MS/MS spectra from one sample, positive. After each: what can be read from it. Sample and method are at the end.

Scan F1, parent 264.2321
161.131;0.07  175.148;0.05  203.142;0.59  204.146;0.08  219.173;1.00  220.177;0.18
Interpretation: Mass differences fit C2H7N to 219.173. The ion is C17H30NO+. This scan alone may not settle the call. Retention 6.0 min.

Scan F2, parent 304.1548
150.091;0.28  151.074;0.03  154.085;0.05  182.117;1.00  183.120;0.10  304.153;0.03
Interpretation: Fragment formulas: 182.117 C10H16NO2+, 150.091 C9H12NO+. [M+H]+ of C17H21NO4, probably Cocaine, COC(=O)C1C(OC(=O)c2ccccc2)CC2CCC1N2C. Class: Benzene and substituted derivatives. (p = 0.79). Retention 3.8 min.
Ranked candidates for C17H21NO4 [M+H]+: Cocaine, COC(=O)C1C(OC(=O)c2ccccc2)CC2CCC1N2C 0.79 | COC(=O)C1(OC(=O)c2ccccc2)CC2CCC(C1)N2C 0.04 | none of these 0.17

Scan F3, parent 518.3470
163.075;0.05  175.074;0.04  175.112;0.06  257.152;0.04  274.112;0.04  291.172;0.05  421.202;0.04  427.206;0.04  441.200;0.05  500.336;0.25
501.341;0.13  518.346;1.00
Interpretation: Mass differences fit H2O to 500.336. Main product ions: 500.336 C30H46NO5+, 175.112 C12H15O+. Ion formula probably C30H48NO6+. Retention 7.2 min.

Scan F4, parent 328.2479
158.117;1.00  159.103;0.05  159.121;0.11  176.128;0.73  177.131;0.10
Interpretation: Likely CC(C)CC1NC(=O)CCCCCCCC(C)OC(=O)CC1O or a close isomer (C18H33NO4, [M+H]+). (p = 0.73). Retention 6.5 min.
Ranked candidates for C18H33NO4 [M+H]+: CC(C)CC1NC(=O)CCCCCCCC(C)OC(=O)CC1O 0.30 | none of these 0.70

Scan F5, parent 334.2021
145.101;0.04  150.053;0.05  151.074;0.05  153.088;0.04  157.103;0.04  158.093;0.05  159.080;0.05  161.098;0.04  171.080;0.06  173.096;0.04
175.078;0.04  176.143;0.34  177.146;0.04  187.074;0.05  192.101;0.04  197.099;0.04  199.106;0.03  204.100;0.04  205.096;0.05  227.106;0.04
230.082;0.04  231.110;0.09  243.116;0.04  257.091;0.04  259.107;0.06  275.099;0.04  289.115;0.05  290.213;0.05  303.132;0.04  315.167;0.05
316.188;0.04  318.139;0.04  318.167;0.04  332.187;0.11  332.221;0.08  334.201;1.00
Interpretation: Mass differences fit CO2 to 290.213. Ion formula probably C19H28NO4+. This scan alone may not settle the call. Retention 2.8 min.

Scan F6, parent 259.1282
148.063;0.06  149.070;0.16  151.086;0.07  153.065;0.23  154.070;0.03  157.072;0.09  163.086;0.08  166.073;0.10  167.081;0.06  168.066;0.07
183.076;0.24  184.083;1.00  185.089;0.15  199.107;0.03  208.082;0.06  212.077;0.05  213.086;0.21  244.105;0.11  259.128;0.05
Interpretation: Mass differences fit C2H6O to 213.086. Fragments: 183.076 C8H11N2O3+, 153.065 C7H9N2O2+. C11H19N2O5+; most likely C11H18N2O5 as [M+H]+. No structure assigned. Retention 0.8 min.

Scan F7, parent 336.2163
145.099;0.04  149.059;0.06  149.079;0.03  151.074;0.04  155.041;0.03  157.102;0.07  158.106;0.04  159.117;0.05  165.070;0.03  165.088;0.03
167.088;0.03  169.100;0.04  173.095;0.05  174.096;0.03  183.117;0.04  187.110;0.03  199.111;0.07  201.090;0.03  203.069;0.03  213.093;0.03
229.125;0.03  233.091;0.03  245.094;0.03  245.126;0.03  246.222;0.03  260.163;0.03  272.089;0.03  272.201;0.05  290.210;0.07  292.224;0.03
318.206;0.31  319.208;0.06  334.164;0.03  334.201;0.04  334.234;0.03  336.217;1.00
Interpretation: Mass differences fit H2O to 318.206, CH2O2 to 290.210, CH2O2 + H2O to 272.201. Fragment formulas: 318.206 C19H28NO3+, 290.210 C18H28NO2+, 149.059 C9H9O2+. Ion formula probably C19H30NO4+. (p = 0.89). Retention 3.3 min.

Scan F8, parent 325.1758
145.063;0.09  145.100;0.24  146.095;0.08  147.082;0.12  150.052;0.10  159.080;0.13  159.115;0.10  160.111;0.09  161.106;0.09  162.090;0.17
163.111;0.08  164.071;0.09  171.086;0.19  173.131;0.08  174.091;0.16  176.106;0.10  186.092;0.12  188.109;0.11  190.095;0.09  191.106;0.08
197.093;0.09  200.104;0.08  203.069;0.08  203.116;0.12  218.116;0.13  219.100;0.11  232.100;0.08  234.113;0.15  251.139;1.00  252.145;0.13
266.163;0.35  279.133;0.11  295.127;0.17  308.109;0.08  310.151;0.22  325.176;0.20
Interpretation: Mass differences fit C2H6O to 279.133, C3H9NO2 to 234.113. No confident formula. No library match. Retention 2.7 min.

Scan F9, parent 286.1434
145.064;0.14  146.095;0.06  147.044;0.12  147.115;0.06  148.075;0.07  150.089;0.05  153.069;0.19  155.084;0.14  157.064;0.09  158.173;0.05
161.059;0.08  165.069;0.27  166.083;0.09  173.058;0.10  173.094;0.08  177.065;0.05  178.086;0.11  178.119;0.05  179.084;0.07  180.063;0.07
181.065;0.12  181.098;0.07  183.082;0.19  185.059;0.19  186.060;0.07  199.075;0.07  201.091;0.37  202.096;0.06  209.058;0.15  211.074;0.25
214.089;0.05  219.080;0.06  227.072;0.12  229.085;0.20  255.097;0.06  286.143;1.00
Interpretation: Main product ions: 201.091 C13H13O2+, 181.065 C13H9O+, 178.086 C10H12NO2+, 165.069 C13H9+, 147.044 C9H7O2+, 145.064 C10H9O+. C17H20NO3+; most likely C17H19NO3 as [M+H]+. No structure assigned. Retention 1.3 min.

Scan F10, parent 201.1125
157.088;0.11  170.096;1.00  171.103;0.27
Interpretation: Mass differences fit CH2O to 171.103. Small ions: 170.096 C12H12N+. No confident formula. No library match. Retention 4.2 min.

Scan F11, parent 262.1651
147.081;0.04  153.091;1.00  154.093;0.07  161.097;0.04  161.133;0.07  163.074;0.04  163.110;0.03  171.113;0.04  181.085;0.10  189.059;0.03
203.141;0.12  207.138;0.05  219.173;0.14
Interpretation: Formula candidates: C12H24NO5+ (34% of fragment height). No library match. Retention 6.0 min.

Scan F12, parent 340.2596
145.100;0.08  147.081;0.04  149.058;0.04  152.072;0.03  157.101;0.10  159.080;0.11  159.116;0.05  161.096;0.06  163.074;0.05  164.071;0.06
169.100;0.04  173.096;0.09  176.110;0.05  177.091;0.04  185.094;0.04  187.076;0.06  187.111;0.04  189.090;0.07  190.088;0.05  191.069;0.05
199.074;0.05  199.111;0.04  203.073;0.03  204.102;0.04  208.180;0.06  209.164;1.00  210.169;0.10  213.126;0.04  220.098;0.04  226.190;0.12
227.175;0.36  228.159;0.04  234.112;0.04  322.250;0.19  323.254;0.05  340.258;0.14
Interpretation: Mass differences fit H2O to 322.250. Fragment formulas: 322.250 C18H32N3O2+, 227.175 C12H23N2O2+, 209.164 C12H21N2O+, 173.096 C12H13O+, 159.080 C11H11O+, 157.101 C12H13+. Tentatively O=C1CCCCCNC(=O)CCCCCNC(=O)CCCCCN1 (C18H33N3O3, [M+H]+). (p = 0.59). Retention 2.8 min.
Ranked candidates for C18H33N3O3 [M+H]+: O=C1CCCCCNC(=O)CCCCCNC(=O)CCCCCN1 0.59 | none of these 0.41

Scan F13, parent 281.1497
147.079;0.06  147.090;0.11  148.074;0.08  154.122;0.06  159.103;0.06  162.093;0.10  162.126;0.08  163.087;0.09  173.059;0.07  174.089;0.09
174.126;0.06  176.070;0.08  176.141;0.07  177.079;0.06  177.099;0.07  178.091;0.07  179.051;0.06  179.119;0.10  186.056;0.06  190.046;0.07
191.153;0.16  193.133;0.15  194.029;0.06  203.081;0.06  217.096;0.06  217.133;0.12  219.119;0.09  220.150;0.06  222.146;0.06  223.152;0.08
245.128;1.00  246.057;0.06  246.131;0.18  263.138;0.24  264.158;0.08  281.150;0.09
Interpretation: Mass differences fit 2 H2O to 245.128, CH2O2 + H2O to 217.133. Peaks explained: 245.128 C14H17N2O2+, 217.133 C13H17N2O+, 193.133 C11H17N2O+, 176.070 C10H10NO2+, 173.059 C11H9O2+, 163.087 C9H11N2O+. C14H21N2O4+; most likely C14H20N2O4 as [M+H]+. No structure assigned. (p = 0.74). Retention 1.7 min.

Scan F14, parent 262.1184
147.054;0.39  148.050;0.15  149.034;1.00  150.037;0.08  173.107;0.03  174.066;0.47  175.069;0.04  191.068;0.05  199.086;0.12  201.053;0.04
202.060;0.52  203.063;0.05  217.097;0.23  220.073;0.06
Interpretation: Mass differences fit CH3NO to 217.097. Fragments: 174.066 C9H8N3O+, 149.034 C7H5N2O2+. Tentatively Imazapyr, CC(C)C1(C)NC(c2ncccc2C(=O)O)=NC1=O (C13H15N3O3, [M+H]+). Class: Carboxylic acids and derivatives. (p = 0.58). Retention 3.1 min.
Ranked candidates for C13H15N3O3 [M+H]+: Imazapyr, CC(C)C1(C)NC(c2ncccc2C(=O)O)=NC1=O 0.58 | CC(C)C1(C)C(=O)NC2(O)c3ncccc3C(=O)N21 0.13 | none of these 0.29

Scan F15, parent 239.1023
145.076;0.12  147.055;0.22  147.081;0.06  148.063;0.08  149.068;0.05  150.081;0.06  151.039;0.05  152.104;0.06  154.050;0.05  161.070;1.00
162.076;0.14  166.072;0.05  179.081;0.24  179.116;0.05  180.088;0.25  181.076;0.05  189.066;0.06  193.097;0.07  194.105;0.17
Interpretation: Mass differences fit C2H4O2 to 179.081. Peaks explained: 193.097 C10H13N2O2+, 189.066 C10H9N2O2+, 179.081 C9H11N2O2+, 161.070 C9H9N2O+, 147.055 C8H7N2O+, 145.076 C9H9N2+. C11H15N2O4+; most likely C11H14N2O4 as [M+H]+. No structure assigned. Class: Carboxylic acids and derivatives. (p = 0.90). Retention 3.2 min.

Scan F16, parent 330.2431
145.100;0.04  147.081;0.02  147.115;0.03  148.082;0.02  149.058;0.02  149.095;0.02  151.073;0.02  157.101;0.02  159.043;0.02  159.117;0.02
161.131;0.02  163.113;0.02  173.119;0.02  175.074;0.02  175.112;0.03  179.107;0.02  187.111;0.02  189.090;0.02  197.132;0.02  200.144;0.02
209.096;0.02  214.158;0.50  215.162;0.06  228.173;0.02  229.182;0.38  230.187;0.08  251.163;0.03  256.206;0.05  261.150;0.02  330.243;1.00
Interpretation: Formula candidates: C21H32NO2+ (59% of fragment height). The first would be C21H31NO2 as [M+H]+. If C21H32NO2+: fragment formulas: 256.206 C18H26N+, 214.158 C15H20N+. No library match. Retention 5.6 min.

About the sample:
Source given for the study: environmental samples
Preparation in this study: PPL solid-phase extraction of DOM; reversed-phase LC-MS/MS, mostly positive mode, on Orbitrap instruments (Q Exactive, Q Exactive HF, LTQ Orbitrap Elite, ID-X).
Extract: PPL solid-phase extraction
Method: laboratory 10
Material: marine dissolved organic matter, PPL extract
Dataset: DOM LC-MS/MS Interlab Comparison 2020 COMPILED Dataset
